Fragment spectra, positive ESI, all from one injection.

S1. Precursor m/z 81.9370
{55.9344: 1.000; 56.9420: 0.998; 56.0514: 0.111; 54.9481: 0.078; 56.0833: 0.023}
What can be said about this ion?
Probably not a sample metabolite as such: iron adduct ion, FeCN+. This scan alone may not settle the call. Confidence 0.91. Eluted at 4.4 min.

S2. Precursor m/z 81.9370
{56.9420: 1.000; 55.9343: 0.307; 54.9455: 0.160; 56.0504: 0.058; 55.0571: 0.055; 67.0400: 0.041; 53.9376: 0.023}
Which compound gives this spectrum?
Reads as inorganic or metal-containing ion. Confidence 0.80. Eluted at 4.5 min.

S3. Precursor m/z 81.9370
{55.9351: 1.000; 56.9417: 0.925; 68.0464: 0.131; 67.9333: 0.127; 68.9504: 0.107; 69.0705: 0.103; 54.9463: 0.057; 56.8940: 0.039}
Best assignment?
Reads as inorganic or metal-containing ion. Confidence 0.80. Eluted at 4.5 min.

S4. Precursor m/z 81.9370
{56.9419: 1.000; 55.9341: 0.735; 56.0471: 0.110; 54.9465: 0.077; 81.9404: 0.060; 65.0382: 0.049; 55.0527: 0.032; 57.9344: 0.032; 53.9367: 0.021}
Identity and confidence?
Reads as inorganic or metal-containing ion. Confidence 0.80. Eluted at 4.5 min.

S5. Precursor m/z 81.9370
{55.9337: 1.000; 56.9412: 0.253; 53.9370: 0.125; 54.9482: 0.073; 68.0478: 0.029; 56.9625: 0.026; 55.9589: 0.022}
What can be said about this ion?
Reads as inorganic or metal-containing ion. Confidence 0.80. Eluted at 4.5 min.

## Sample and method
Organism or sample type: Antarctic bacteria
Instrument: Agilent QTOF
Preparation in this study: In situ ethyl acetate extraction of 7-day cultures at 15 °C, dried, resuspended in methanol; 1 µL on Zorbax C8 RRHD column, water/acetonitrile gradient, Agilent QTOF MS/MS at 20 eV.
Sample metadata: treatment: untreated control; medium: SCA
Data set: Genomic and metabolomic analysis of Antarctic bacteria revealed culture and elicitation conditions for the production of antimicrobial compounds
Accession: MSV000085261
